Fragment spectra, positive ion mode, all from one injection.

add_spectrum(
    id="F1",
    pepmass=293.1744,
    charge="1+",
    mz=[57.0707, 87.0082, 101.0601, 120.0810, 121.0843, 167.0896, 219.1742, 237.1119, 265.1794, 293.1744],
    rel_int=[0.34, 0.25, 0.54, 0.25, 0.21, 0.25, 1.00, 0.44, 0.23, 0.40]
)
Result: Precursor loses CO to 265.1794, C4H8 to 237.1119, C2H2O3 to 219.1742. Fragments with one fitting formula: 120.0810 C8H10N+, 101.0601 C5H9O2+, 87.0082 C3H3O3+. Retention time: 10.7 min.

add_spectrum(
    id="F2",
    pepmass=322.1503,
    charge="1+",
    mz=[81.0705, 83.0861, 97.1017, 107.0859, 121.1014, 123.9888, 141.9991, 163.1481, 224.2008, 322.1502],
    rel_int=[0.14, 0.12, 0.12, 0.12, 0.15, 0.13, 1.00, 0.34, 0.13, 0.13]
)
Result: Ion formula probably C13H24NO8+. This spectrum alone may not be enough to confirm it. Estimated probability 0.66. Retention time: 10.5 min.
Peaks: 81.0705 C6H9+; 83.0861 C6H11+; 97.1017 C7H13+; 107.0859 C8H11+; 121.1014 C9H13+; 123.9888 CH2NO6+; 141.9991 CH4NO7+; 163.1481 C12H19+; 322.1502 C13H24NO8+ precursor
Chance of each structure for C13H24NO8 [M]+: 0.14 C[N+](C)(C)CCOCCOC(=O)CC(O)(CC(=O)O)C(=O)O (in silico); 0.86 something else

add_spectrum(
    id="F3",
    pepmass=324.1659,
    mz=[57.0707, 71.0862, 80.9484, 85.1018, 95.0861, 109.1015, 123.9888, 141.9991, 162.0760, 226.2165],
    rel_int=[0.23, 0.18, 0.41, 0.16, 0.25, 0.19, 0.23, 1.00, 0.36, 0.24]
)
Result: Tentatively N-(2-hydroxysulfonothioylethyl)dodecanamide, CCCCCCCCCCCC(=O)NCCS(=O)(O)=S or a related isomer (C14H29NO3S2, [M+H]+). Likely class: Fatty Acyls. Estimated probability 0.68. Retention time: 11.0 min.
Peaks: 57.0707 C4H9+; 71.0862 C5H11+; 85.1018 C6H13+; 95.0861 C7H11+; 109.1015 C8H13+; 123.9888 C2H6NOS2+; 141.9991 C2H8NO2S2+; 226.2165 C14H28NO+ (loss of H2O2S2)
Chance of each structure for C14H29NO3S2 [M+H]+: 0.68 N-(2-hydroxysulfonothioylethyl)dodecanamide, CCCCCCCCCCCC(=O)NCCS(=O)(O)=S; 0.32 something else

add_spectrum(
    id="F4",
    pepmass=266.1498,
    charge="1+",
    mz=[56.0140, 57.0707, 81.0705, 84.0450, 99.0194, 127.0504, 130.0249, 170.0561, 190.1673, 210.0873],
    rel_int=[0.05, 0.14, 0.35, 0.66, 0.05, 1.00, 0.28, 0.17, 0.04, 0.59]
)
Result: Ion C13H20N3O3+, likely [M+H]+ of C13H19N3O3; structure open. Estimated probability 0.77. Retention time: 11.1 min.
Peaks: 56.0140 C2H2NO+; 57.0707 C4H9+; 81.0705 C6H9+; 84.0450 C4H6NO+; 99.0194 C3H3N2O2+; 127.0504 C5H7N2O2+; 130.0249 C3H4N3O3+; 170.0561 C6H8N3O3+ (loss of C7H12); 210.0873 C9H12N3O3+ (loss of C4H8)
Chance of each structure for C13H19N3O3 [M+H]+: 0.10 C=CCn1c(=O)n(CC=C)c(=O)n(C(C)(C)C)c1=O (in silico); 0.04 1-butyl-3,5-bis(prop-2-enyl)-1,3,5-triazinane-2,4,6-trione, C=CCn1c(=O)n(CC=C)c(=O)n(CCCC)c1=O; 0.86 something else

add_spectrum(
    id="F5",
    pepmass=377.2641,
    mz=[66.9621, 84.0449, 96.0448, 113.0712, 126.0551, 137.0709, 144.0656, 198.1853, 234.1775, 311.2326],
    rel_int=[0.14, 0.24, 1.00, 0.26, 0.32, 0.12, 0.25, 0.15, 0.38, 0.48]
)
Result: Ion C18H37N2O6+, likely [M+H]+ of C18H36N2O6; structure open. Estimated probability 0.81. Retention time: 9.8 min.
Peaks: 84.0449 C4H6NO+; 96.0448 C5H6NO+; 113.0712 C5H9N2O+; 126.0551 C6H8NO2+; 137.0709 C7H9N2O+; 144.0656 C6H10NO3+; 198.1853 C12H24NO+

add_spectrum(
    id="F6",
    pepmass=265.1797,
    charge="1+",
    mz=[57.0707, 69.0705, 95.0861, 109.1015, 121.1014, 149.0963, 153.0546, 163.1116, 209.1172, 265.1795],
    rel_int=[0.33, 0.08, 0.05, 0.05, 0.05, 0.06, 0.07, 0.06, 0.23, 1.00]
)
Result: Ion C16H25O3+, likely [M+H]+ of C16H24O3; structure open. Estimated probability 0.87. Retention time: 10.9 min.
Peaks: 57.0707 C4H9+; 69.0705 C5H9+; 95.0861 C7H11+; 109.1015 C8H13+; 121.1014 C9H13+; 149.0963 C10H13O+; 153.0546 C8H9O3+; 163.1116 C11H15O+; 209.1172 C12H17O3+ (loss of C4H8); 265.1795 C16H25O3+ precursor

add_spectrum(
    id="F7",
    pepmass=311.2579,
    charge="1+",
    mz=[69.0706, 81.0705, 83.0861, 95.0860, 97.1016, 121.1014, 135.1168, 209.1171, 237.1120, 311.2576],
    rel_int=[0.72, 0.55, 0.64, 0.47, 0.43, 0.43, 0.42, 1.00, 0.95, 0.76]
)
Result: Ion formula C19H35O3+; adduct and structure open. Likely class: Glycerolipids. Estimated probability 1.00. Retention time: 11.1 min.
Peaks: 69.0706 C5H9+; 81.0705 C6H9+; 83.0861 C6H11+; 95.0860 C7H11+; 97.1016 C7H13+; 121.1014 C9H13+; 135.1168 C10H15+; 311.2576 C19H35O3+ precursor

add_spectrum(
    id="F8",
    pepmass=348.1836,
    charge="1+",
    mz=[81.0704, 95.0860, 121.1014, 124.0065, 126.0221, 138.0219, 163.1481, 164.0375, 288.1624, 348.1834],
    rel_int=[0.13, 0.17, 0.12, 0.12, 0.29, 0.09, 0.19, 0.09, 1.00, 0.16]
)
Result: Precursor loses C2H4O2 to 288.1624. Fragments with one fitting formula: 163.1481 C12H19+, 121.1014 C9H13+, 95.0860 C7H11+, 81.0704 C6H9+. Retention time: 9.4 min.

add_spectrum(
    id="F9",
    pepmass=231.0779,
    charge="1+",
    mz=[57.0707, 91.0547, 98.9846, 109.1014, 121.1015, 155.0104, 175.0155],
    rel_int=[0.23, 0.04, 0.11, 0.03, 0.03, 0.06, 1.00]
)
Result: Ion C10H16O4P+, likely [M+H]+ of C10H15O4P; structure open. Estimated probability 0.89. Retention time: 10.0 min.
Peaks: 57.0707 C4H9+; 98.9846 H4O4P+; 175.0155 C6H8O4P+ (loss of C4H8)
Chance of each structure for C10H15O4P [M+H]+: 0.10 (4-tert-butylphenyl) dihydrogen phosphate, CC(C)(C)c1ccc(OP(=O)(O)O)cc1; 0.90 something else

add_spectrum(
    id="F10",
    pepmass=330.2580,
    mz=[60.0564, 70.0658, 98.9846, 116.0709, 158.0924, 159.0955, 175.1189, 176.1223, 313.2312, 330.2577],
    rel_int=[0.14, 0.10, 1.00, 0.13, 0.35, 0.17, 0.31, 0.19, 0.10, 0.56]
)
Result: Fragments with one fitting formula: 116.0709 C5H10NO2+, 70.0658 C4H8N+. Retention time: 9.5 min.

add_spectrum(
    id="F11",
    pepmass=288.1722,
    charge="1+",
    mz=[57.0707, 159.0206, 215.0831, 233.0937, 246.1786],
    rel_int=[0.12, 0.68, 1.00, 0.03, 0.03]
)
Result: Formula candidates: C14H27NO3P+ 0.78. The first would be C14H26NO3P as [M+H]+. Under C14H27NO3P+: main product ions: 215.0831 C10H16O3P+, 159.0206 C6H8O3P+, 57.0707 C4H9+. Retention time: 10.3 min.

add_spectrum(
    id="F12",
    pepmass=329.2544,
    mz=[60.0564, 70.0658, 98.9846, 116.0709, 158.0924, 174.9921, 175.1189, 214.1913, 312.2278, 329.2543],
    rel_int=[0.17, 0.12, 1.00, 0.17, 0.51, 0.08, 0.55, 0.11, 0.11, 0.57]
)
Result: Precursor loses NH3 to 312.2278. Fragments with one fitting formula: 158.0924 C6H12N3O2+, 116.0709 C5H10NO2+, 70.0658 C4H8N+. Retention time: 9.5 min.

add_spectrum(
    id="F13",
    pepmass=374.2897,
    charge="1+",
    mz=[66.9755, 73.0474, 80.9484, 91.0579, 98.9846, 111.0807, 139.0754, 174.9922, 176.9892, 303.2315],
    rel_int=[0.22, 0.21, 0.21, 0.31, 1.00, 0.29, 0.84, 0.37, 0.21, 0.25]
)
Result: Fragments with one fitting formula: 111.0807 C7H11O+. Retention time: 10.7 min.

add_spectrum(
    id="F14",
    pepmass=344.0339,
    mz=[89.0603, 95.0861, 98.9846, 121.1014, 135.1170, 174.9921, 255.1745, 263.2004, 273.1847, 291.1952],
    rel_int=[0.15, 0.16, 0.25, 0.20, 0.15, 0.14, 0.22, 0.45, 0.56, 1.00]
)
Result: Ion formula probably C9H22Cl3NO4P+. Another ion of the same compound would help confirm this. Some main peaks are unassigned, so the spectrum may be mixed. Retention time: 10.0 min.

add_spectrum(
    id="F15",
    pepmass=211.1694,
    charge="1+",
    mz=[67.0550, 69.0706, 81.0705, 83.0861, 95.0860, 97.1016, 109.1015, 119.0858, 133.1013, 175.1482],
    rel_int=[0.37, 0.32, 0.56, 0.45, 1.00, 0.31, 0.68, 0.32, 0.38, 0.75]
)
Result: Likely the lipid FA 13:1;O (C13H24O3, [M+H-H2O]+). Estimated probability 0.74. Retention time: 9.6 min.
Peaks: 67.0550 C5H7+; 69.0706 C5H9+; 81.0705 C6H9+; 83.0861 C6H11+; 95.0860 C7H11+; 97.1016 C7H13+; 109.1015 C8H13+; 133.1013 C10H13+ (loss of C3H10O2); 175.1482 C13H19+ (loss of 2 H2O)

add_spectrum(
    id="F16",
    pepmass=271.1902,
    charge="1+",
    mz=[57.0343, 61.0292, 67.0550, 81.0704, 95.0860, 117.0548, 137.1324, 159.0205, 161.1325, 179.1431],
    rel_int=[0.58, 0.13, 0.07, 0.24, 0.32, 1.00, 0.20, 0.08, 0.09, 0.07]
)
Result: Ion C15H27O4+, likely [M+H]+ of C15H26O4; structure open. Estimated probability 0.85. Retention time: 10.4 min.
Peaks: 57.0343 C3H5O+; 61.0292 C2H5O2+; 67.0550 C5H7+; 81.0704 C6H9+; 95.0860 C7H11+; 117.0548 C5H9O3+; 137.1324 C10H17+; 161.1325 C12H17+; 179.1431 C12H19O+ (loss of C3H8O3)

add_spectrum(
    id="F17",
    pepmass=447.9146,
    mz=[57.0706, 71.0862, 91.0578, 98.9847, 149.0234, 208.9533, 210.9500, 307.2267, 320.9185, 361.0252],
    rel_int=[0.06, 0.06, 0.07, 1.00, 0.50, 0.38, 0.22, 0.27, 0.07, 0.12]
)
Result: Fragments with one fitting formula: 71.0862 C5H11+, 57.0706 C4H9+. Retention time: 11.2 min.

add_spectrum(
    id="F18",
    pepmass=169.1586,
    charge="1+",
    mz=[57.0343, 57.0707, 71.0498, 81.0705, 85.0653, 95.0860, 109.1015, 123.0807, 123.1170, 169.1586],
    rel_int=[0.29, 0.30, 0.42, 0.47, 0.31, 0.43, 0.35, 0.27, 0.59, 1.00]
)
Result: Ion C11H21O+, likely [M+H]+ of C11H20O; structure open. Estimated probability 0.87. Retention time: 10.5 min.
Peaks: 57.0343 C3H5O+; 57.0707 C4H9+; 71.0498 C4H7O+ (loss of C7H14); 81.0705 C6H9+ (loss of C5H12O); 85.0653 C5H9O+ (loss of C6H12); 95.0860 C7H11+ (loss of C4H10O); 109.1015 C8H13+ (loss of C3H8O); 123.1170 C9H15+ (loss of C2H6O); 169.1586 C11H21O+ precursor
Chance of each structure for C11H20O [M+H]+: 0.09 4,8-Dimethylnona-3,7-dien-2-ol, CC(C)=CCCC(C)=CC(C)O; 0.07 5,7-dimethylnon-5-en-2-one, CCC(C)C=C(C)CCC(C)=O; 0.06 6,8-dimethylnon-5-en-2-one, CC(=O)CCC=C(C)CC(C)C; 0.06 5-methyldec-5-en-2-one, CCCCC=C(C)CCC(C)=O; 0.72 something else

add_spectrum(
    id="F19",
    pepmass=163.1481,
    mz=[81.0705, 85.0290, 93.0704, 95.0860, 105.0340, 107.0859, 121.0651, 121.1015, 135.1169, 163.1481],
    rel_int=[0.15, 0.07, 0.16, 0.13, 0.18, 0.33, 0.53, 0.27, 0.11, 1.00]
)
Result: Ion formula C12H19+; adduct and structure open. Estimated probability 1.00. Retention time: 10.3 min.
Peaks: 81.0705 C6H9+ (loss of C6H10); 93.0704 C7H9+ (loss of C5H10); 95.0860 C7H11+ (loss of C5H8); 107.0859 C8H11+ (loss of C4H8); 121.1015 C9H13+ (loss of C3H6); 135.1169 C10H15+ (loss of C2H4); 163.1481 C12H19+ precursor

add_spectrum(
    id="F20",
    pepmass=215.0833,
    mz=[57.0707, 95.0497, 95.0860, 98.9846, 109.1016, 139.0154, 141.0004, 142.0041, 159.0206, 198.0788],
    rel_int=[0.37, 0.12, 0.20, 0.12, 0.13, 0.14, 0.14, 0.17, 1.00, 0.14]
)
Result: Ion C10H16O3P+, likely [M+H]+ of C10H15O3P; structure open. This scan alone may not settle the call. Estimated probability 0.77. Retention time: 10.3 min.
Peaks: 57.0707 C4H9+; 95.0860 C7H11+; 109.1016 C8H13+; 159.0206 C6H8O3P+ (loss of C4H8)
Chance of each structure for C10H15O3P [M+H]+: 0.12 tert-butyl(phenoxy)phosphinic acid, CC(C)(C)P(=O)(O)Oc1ccccc1; 0.03 (2-tert-butylphenyl) dihydrogen phosphite, CC(C)(C)c1ccccc1OP(O)O; 0.85 something else

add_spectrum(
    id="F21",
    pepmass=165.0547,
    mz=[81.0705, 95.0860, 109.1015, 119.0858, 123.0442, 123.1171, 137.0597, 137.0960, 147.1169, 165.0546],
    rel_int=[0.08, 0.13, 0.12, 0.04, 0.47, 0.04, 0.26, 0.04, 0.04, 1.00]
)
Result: Ion formula probably C9H9O3+. Possibly formed in the source. Estimated probability 0.83. Retention time: 10.5 min.
Peaks: 81.0705 C6H9+ (loss of C3O3); 123.0442 C7H7O2+ (loss of C2H2O); 137.0597 C8H9O2+ (loss of CO); 165.0546 C9H9O3+ precursor

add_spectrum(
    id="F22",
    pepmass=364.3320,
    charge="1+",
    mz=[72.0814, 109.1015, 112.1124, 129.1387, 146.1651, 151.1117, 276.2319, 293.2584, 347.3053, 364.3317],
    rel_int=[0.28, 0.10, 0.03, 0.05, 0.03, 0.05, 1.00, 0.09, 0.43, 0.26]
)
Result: Ion C22H42N3O+, likely [M+H]+ of C22H41N3O; structure open. Retention time: 9.9 min.

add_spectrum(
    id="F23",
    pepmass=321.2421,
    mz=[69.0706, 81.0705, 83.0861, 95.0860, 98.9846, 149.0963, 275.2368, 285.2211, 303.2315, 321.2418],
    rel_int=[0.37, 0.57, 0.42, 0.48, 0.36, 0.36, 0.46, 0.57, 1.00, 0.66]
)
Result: Ion formula C20H33O3+; adduct and structure open. Estimated probability 1.00. Retention time: 10.7 min.
Peaks: 69.0706 C5H9+; 81.0705 C6H9+; 83.0861 C6H11+; 95.0860 C7H11+; 149.0963 C10H13O+; 275.2368 C19H31O+ (loss of CH2O2); 285.2211 C20H29O+ (loss of 2 H2O); 321.2418 C20H33O3+ precursor

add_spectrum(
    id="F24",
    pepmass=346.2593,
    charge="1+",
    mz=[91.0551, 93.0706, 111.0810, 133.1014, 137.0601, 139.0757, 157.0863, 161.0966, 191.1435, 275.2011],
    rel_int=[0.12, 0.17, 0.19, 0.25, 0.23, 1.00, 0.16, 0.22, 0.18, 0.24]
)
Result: Ion formula probably C18H36NO5+. Estimated probability 0.53. Retention time: 9.8 min.
Peaks: 91.0551 C7H7+; 93.0706 C7H9+; 111.0810 C7H11O+; 133.1014 C10H13+; 137.0601 C8H9O2+; 139.0757 C8H11O2+; 157.0863 C8H13O3+; 161.0966 C11H13O+; 275.2011 C18H27O2+ (loss of H9NO3)

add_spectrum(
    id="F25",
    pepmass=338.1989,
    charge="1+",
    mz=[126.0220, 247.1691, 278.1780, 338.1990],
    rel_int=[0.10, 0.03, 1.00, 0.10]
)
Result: Ion C15H32NO5S+, likely [M+H]+ of C15H31NO5S; structure open. Retention time: 9.9 min.

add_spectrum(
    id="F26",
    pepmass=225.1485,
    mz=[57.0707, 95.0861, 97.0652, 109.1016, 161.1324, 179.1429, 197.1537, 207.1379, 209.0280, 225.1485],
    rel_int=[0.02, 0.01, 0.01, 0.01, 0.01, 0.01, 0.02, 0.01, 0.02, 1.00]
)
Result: Ion C13H21O3+, likely [M+H]+ of C13H20O3; structure open. Estimated probability 0.82. Retention time: 9.5 min.
Peaks: 57.0707 C4H9+; 95.0861 C7H11+; 97.0652 C6H9O+; 109.1016 C8H13+; 161.1324 C12H17+ (loss of CH2O2 + H2O); 179.1429 C12H19O+ (loss of CH2O2); 197.1537 C12H21O2+ (loss of CO); 207.1379 C13H19O2+ (loss of H2O); 225.1485 C13H21O3+ precursor

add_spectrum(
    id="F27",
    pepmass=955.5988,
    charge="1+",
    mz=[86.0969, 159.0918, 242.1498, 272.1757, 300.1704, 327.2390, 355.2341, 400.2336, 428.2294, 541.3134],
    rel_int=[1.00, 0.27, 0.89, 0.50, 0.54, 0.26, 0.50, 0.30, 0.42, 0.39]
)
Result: Fragments with one fitting formula: 159.0918 C10H11N2+, 86.0969 C5H12N+. Retention time: 9.8 min.

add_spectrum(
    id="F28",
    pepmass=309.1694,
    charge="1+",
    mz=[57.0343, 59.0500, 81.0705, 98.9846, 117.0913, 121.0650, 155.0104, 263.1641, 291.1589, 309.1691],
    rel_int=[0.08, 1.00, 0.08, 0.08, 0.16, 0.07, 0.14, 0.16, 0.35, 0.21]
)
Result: Ion formula probably C17H25O5+. Estimated probability 0.69. Retention time: 9.9 min.
Peaks: 57.0343 C3H5O+; 59.0500 C3H7O+; 81.0705 C6H9+; 117.0913 C6H13O2+; 121.0650 C8H9O+; 263.1641 C16H23O3+ (loss of CH2O2); 291.1589 C17H23O4+ (loss of H2O); 309.1691 C17H25O5+ precursor

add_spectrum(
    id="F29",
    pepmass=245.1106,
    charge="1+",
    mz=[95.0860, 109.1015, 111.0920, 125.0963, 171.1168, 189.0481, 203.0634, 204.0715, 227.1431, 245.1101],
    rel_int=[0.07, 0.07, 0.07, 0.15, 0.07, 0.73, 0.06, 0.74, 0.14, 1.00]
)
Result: Ion formula probably C14H17N2S+. Estimated probability 0.55. Retention time: 10.5 min.
Peaks: 95.0860 C7H11+; 109.1015 C8H13+; 111.0920 C6H11N2+; 171.1168 C13H15+ (loss of CH2N2S); 189.0481 C10H9N2S+ (loss of C4H8); 203.0634 C11H11N2S+ (loss of C3H6); 204.0715 C11H12N2S+•; 245.1101 C14H17N2S+ precursor

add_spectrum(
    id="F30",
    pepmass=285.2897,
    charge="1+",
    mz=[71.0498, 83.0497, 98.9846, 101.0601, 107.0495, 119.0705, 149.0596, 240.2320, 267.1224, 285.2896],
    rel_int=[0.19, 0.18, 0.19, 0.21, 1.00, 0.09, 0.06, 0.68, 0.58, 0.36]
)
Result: Ion formula probably C17H37N2O+. Retention time: 10.6 min.

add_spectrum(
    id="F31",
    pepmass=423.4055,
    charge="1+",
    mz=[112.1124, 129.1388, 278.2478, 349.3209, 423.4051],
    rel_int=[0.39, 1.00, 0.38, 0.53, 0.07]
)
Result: Fragments with one fitting formula: 129.1388 C7H17N2+, 112.1124 C7H14N+. Retention time: 9.7 min.

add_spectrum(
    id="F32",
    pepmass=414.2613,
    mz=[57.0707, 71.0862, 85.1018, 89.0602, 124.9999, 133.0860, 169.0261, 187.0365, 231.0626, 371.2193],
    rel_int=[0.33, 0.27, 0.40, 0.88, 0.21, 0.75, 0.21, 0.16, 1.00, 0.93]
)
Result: Ion formula probably C18H41NO7P+. Estimated probability 0.83. Retention time: 10.8 min.
Peaks: 57.0707 C4H9+; 71.0862 C5H11+; 85.1018 C6H13+; 89.0602 C4H9O2+; 124.9999 C2H6O4P+; 133.0860 C6H13O3+; 169.0261 C4H10O5P+; 187.0365 C4H12O6P+; 231.0626 C6H16O7P+; 371.2193 C16H36O7P+ (loss of C2H5N)

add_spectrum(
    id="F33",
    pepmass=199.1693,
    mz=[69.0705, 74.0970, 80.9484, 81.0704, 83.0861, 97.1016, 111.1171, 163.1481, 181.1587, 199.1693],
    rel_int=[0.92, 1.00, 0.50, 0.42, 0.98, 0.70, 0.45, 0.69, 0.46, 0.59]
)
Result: Ion formula C12H23O2+; adduct and structure open. Estimated probability 1.00. Retention time: 10.8 min.
Peaks: 69.0705 C5H9+; 81.0704 C6H9+; 83.0861 C6H11+; 97.1016 C7H13+; 111.1171 C8H15+ (loss of C4H8O2); 163.1481 C12H19+ (loss of 2 H2O); 181.1587 C12H21O+ (loss of H2O); 199.1693 C12H23O2+ precursor
Chance of each structure: 0.30 5-Dodecanolide, CCCCCCCC1CCCC(=O)O1 as [M+H]+; 0.03 3-hydroxylauric acid, CCCCCCCCCC(O)CC(=O)O as [M+H-H2O]+; 0.67 something else

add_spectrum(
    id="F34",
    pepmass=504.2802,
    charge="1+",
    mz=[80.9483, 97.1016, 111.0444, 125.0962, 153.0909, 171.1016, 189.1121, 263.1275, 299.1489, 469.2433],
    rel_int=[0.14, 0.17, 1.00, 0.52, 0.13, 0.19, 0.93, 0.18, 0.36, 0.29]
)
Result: Fragments with one fitting formula: 125.0962 C8H13O+, 111.0444 C6H7O2+, 97.1016 C7H13+. Retention time: 9.9 min.

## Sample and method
Source given for the study: Bathymodiolus antarcticus|1684310
Mass spectrometer: Q Exactive
Study design: Spatial metabolomics of deep-sea mussel gill tissue hosting intracellular symbiotic bacteria. The UPLC-MS/MS assay profiles gill filament extracts from several Bathymodiolus and related mussel species, alongside blanks.
Preparation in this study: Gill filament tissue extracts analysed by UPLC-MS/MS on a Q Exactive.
Run details: material: gill filament
Data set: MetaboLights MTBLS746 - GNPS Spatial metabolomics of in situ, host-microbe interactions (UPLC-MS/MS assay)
